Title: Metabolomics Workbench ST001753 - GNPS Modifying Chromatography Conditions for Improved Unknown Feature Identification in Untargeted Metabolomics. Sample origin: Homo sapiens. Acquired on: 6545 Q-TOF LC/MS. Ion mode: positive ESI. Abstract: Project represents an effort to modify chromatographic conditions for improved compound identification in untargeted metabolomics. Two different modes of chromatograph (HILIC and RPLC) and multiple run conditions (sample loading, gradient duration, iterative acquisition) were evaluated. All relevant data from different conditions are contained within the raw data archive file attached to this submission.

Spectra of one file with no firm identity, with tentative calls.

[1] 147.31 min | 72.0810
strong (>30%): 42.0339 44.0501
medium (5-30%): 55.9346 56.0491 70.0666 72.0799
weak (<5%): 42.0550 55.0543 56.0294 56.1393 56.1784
Tentative composition C4H10N+.
Fragment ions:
- 42.0339 C2H4N+ (C2H6 lost)
- 44.0501 C2H6N+ (C2H4 lost)
- 55.0543 C4H7+ (NH3 lost)
- 56.0491 C3H6N+ (CH4 lost)
- 72.0799 precursor

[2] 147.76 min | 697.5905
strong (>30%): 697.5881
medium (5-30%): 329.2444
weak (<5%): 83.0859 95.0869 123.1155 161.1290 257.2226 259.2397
Ion C47H78NaO2+, likely [M+Na]+ of C47H78O2; structure open.
Fragment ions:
- 83.0859 C6H11+
- 95.0869 C7H11+
- 697.5881 precursor

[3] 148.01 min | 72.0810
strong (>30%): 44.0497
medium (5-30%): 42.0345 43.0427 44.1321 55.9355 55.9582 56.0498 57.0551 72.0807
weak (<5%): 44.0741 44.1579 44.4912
Tentative composition C4H10N+. Possibly formed in the source.
Fragment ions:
- 42.0345 C2H4N+ (C2H6 lost)
- 44.0497 C2H6N+ (C2H4 lost)
- 56.0498 C3H6N+ (CH4 lost)
- 72.0807 precursor

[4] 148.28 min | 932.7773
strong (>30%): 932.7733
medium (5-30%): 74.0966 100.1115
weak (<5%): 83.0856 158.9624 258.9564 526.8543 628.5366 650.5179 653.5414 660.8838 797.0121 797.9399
Fragments with one fitting formula: 100.1115 C6H14N+, 83.0856 C6H11+, 74.0966 C4H12N+. No formula scored well. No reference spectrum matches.

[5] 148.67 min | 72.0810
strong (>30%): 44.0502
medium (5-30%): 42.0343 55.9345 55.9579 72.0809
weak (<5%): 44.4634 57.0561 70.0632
Tentative composition C4H10N+.
Fragment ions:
- 42.0343 C2H4N+ (C2H6 lost)
- 44.0502 C2H6N+ (C2H4 lost)
- 72.0809 precursor

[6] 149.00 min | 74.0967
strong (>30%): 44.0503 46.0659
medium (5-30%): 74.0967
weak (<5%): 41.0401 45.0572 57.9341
Ion formula C4H12N+; adduct and structure open. Possibly formed in the source.
Fragment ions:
- 44.0503 C2H6N+ (C2H6 lost)
- 46.0659 C2H8N+ (C2H4 lost)
- 74.0967 precursor

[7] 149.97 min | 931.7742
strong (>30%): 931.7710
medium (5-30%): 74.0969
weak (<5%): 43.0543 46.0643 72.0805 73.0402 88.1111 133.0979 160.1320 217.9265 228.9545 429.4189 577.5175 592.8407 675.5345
Fragments with one fitting formula: 88.1111 C5H14N+, 74.0969 C4H12N+, 73.0402 C2H5N2O+, 46.0643 C2H8N+, 43.0543 C3H7+. No formula scored well. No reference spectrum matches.

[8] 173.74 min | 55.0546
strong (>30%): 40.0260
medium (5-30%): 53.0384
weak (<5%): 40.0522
Ion formula C4H7+; adduct and structure open. Possibly formed in the source.
